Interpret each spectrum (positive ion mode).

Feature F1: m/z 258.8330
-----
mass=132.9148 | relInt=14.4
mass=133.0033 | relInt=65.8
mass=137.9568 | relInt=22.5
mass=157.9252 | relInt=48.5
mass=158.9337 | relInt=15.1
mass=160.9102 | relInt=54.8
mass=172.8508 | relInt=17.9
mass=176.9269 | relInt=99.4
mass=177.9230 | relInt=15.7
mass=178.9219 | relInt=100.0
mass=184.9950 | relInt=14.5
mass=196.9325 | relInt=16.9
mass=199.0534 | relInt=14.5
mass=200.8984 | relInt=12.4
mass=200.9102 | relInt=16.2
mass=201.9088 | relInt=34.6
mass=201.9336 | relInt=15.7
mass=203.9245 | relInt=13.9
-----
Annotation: Reads as inorganic or metal-containing ion. (p = 0.65). tR 8.7 min.

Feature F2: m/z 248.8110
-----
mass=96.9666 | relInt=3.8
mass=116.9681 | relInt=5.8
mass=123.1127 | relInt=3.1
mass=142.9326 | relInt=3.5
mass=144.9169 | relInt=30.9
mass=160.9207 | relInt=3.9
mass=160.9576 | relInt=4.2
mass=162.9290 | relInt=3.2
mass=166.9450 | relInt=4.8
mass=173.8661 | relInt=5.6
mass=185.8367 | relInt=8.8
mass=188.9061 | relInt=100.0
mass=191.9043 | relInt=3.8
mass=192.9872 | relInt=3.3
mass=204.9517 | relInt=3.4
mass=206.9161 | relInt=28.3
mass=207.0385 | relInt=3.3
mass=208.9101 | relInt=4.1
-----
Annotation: Reads as inorganic or metal-containing ion. (p = 0.80). tR 8.6 min.

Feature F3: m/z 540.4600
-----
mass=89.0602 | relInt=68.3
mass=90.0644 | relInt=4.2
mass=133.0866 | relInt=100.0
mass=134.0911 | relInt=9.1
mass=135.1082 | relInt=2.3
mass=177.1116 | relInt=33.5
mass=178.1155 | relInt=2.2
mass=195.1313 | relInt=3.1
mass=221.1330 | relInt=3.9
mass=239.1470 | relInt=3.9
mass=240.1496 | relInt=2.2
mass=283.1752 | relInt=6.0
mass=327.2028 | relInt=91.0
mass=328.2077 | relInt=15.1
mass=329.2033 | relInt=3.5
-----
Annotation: Small ions: 133.0866 C6H13O3+, 89.0602 C4H9O2+. Possible markers: 133.0866 (polyethylene glycol unit), 89.0602 (polyethylene glycol unit). tR 7.0 min.

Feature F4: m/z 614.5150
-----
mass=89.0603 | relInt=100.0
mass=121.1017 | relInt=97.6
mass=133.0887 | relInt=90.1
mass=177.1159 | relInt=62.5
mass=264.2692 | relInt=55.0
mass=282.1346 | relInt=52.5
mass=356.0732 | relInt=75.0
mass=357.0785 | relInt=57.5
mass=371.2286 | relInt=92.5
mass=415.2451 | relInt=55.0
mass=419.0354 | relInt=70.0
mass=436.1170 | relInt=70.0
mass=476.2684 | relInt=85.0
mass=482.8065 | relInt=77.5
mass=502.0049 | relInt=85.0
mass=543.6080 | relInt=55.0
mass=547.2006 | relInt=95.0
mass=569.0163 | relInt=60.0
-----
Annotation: Ion formula probably C39H68NO4+. tR 7.5 min.

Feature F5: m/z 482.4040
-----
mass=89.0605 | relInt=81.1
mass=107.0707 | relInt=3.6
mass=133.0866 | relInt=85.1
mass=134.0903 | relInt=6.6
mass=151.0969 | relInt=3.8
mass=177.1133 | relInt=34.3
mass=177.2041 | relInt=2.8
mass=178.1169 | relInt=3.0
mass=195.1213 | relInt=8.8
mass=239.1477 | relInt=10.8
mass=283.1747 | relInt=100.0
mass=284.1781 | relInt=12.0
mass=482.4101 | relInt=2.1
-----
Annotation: Likely formula C25H52O7 ([M+NH4]+, ion C25H56NO7+). (p = 0.82). tR 6.8 min.
Annotated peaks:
482.4101 C25H56NO7+ precursor
283.1747 C12H27O7+
Chance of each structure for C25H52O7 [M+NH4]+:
0.13 CCCCCCCCCCCCCOCCOCCOCCOCCOCCOCCO
0.07 CCCCCCCCCCCC(C)OCCOCCOCCOCCOCCOCCO (in silico)
0.80 none of these

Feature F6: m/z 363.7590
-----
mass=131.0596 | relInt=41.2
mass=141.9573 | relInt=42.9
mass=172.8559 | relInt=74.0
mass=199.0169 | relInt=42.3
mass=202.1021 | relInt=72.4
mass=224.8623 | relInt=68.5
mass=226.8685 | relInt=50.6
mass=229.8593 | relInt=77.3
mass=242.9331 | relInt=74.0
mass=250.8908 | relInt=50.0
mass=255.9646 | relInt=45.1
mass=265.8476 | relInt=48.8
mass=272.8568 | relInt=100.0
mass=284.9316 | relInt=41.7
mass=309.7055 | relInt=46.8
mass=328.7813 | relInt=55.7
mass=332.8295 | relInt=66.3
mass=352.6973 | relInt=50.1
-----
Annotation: Reads as inorganic or metal-containing ion. (p = 0.65). tR 8.6 min.

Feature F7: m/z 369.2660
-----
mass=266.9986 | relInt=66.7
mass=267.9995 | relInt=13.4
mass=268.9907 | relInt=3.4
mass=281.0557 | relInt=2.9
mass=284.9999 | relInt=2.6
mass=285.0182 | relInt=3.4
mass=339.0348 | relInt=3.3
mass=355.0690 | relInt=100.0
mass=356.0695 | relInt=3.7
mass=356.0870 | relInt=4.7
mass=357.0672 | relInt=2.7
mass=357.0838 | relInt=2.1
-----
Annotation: Reads as siloxane background ion. (p = 0.95). tR 7.1 min.

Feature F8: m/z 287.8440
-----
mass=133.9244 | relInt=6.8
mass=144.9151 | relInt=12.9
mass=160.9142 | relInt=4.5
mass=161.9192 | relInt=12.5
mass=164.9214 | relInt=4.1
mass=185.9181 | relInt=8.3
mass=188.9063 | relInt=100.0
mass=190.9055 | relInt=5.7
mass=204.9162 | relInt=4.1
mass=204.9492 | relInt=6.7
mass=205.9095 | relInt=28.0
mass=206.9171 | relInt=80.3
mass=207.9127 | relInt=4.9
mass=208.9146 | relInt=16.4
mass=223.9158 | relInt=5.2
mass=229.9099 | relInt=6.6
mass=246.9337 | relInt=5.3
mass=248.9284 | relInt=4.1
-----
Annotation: Reads as inorganic or metal-containing ion. (p = 0.80). tR 8.7 min.

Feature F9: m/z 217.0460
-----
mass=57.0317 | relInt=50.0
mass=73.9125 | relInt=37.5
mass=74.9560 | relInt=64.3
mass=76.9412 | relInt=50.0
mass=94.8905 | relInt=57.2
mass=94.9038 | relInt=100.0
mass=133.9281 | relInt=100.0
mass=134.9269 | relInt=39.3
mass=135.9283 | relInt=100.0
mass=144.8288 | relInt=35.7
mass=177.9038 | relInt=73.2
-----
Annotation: Reads as inorganic or metal-containing ion. (p = 0.65). tR 7.4 min.

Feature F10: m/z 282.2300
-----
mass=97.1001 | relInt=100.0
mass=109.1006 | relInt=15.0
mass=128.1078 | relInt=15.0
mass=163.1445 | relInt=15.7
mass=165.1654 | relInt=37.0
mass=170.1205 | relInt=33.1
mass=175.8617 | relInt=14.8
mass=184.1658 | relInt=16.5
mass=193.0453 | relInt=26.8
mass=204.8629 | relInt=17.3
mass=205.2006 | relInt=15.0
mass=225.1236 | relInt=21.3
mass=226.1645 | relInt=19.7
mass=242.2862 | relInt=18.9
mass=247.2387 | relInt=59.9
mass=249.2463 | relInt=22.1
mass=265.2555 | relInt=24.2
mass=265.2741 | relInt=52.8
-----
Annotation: No annotation. tR 6.9 min.

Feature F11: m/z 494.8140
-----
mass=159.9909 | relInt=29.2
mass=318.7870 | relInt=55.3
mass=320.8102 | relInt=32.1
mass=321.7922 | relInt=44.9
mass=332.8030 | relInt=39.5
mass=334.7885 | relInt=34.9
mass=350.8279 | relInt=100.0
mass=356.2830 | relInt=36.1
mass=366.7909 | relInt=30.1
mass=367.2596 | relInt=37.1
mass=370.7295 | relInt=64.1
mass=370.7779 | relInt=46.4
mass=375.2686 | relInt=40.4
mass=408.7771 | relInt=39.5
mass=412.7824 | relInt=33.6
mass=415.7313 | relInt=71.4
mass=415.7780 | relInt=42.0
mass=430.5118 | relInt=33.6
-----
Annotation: Reads as inorganic or metal-containing ion. (p = 0.65). tR 8.7 min.

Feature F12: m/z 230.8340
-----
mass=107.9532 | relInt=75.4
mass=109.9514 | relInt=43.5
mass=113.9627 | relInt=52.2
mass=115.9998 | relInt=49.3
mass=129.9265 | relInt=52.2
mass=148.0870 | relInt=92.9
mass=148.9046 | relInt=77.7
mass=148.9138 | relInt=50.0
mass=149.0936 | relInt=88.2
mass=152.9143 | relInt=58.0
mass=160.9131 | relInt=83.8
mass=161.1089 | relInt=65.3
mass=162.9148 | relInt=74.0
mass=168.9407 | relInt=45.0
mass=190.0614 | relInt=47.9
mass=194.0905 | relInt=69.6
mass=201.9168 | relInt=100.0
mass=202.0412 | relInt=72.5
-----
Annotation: Ion formula probably C4HBrKS2+. tR 8.7 min.

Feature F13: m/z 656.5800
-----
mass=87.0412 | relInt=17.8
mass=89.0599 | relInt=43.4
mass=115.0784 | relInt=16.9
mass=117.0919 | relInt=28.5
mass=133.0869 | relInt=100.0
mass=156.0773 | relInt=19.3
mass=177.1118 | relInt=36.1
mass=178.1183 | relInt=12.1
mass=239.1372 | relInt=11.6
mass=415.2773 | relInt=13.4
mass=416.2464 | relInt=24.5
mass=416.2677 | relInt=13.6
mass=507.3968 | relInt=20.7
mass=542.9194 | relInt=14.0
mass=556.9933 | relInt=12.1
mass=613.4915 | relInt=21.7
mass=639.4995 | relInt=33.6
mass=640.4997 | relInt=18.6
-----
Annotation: Small ions: 133.0869 C6H13O3+, 117.0919 C6H13O2+, 89.0599 C4H9O2+. Possible markers: 133.0869 (polyethylene glycol unit), 89.0599 (polyethylene glycol unit). tR 7.9 min.

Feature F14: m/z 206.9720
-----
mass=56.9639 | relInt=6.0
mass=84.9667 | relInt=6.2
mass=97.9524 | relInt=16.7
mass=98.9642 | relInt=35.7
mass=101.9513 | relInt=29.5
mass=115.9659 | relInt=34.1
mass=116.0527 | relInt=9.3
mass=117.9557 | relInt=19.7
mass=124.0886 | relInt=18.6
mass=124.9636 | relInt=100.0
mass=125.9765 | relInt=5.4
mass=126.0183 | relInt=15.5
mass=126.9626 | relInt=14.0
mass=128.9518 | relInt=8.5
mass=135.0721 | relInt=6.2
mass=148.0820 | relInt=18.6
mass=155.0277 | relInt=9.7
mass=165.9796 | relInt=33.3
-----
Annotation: Reads as inorganic or metal-containing ion. (p = 0.65). tR 7.8 min.

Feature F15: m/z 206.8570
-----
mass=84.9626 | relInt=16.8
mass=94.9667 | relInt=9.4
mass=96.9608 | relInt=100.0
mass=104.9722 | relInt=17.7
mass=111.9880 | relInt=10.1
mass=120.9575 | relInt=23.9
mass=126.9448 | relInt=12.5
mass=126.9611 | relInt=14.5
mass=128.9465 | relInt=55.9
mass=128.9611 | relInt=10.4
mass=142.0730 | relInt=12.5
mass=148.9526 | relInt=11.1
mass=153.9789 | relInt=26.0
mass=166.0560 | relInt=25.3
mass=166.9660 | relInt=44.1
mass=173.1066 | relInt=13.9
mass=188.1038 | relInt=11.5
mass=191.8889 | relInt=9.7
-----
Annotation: Reads as inorganic or metal-containing ion. (p = 0.65). tR 8.7 min.

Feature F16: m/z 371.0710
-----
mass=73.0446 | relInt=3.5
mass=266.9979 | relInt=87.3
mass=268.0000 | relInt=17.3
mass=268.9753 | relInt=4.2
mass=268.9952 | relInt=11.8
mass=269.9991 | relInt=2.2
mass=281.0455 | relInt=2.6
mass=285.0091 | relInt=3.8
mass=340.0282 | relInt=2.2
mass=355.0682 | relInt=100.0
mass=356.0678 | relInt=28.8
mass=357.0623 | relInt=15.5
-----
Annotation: Reads as siloxane background ion. (p = 0.95). tR 7.7 min.

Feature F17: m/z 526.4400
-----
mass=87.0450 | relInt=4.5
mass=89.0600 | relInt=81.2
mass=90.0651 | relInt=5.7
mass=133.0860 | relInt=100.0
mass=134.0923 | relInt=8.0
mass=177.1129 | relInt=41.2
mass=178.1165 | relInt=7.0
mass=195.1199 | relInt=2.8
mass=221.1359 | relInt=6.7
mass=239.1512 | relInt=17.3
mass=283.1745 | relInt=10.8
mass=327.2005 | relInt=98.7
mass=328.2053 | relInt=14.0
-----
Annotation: Small ions: 133.0860 C6H13O3+, 89.0600 C4H9O2+. Possible markers: 133.0860 (polyethylene glycol unit), 89.0600 (polyethylene glycol unit). tR 6.8 min.

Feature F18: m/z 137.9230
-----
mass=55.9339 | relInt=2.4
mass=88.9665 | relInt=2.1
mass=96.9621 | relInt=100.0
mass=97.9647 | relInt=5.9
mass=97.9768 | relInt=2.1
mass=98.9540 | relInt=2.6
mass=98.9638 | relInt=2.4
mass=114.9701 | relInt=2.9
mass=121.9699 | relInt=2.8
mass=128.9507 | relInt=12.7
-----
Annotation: Reads as inorganic or metal-containing ion. (p = 0.80). tR 8.7 min.

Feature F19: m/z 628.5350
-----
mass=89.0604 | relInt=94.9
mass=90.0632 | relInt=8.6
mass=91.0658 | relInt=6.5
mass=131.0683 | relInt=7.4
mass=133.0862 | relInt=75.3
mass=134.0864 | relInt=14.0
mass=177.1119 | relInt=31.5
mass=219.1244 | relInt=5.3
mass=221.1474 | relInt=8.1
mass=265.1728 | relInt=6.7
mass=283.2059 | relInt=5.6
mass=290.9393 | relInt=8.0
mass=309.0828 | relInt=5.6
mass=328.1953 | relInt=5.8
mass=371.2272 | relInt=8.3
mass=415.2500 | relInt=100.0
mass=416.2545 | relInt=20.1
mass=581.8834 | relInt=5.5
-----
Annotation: Small ions: 133.0862 C6H13O3+, 89.0604 C4H9O2+. Possible markers: 133.0862 (polyethylene glycol unit), 89.0604 (polyethylene glycol unit). tR 7.0 min.

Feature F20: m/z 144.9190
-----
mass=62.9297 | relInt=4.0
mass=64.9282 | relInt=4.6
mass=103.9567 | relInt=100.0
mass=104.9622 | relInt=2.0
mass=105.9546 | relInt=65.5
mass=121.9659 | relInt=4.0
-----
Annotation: Reads as inorganic or metal-containing ion. (p = 0.80). tR 6.9 min.

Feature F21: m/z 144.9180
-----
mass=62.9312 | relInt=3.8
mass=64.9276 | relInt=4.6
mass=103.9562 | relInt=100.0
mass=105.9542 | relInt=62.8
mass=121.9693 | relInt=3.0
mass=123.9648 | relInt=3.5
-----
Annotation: Reads as inorganic or metal-containing ion. (p = 0.80). tR 8.4 min.

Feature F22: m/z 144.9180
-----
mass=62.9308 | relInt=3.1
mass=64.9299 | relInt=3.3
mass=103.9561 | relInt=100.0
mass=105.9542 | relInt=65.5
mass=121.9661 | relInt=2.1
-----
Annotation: Reads as inorganic or metal-containing ion. (p = 0.80). tR 7.9 min.

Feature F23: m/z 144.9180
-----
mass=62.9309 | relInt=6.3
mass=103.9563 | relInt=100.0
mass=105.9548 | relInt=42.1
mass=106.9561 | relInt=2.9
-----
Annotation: Reads as inorganic or metal-containing ion. (p = 0.80). tR 7.4 min.

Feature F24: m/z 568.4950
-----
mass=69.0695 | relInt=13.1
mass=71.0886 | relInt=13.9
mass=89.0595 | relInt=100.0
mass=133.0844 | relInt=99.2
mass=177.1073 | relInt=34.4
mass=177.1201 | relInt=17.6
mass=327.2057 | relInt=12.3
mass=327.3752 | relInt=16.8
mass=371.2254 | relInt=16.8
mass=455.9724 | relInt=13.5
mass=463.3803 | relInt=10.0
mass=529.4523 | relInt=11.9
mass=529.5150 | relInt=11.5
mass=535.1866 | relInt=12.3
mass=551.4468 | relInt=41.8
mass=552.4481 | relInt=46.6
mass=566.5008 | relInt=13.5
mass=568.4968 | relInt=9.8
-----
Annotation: Ion formula probably C34H66NO5+. tR 7.9 min.

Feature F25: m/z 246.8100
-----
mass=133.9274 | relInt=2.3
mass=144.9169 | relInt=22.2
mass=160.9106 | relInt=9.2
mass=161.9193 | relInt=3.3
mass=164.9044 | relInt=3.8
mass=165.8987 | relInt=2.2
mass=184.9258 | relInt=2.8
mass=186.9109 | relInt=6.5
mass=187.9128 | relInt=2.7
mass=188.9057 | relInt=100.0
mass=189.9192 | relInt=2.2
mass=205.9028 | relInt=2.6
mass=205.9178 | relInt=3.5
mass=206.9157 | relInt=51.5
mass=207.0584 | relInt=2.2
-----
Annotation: Reads as inorganic or metal-containing ion. (p = 0.80). tR 8.7 min.

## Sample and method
Source given for the study: Lecanicillium psalliotae
Instrument: Xevo TQ MS
Strain: H35
Dataset: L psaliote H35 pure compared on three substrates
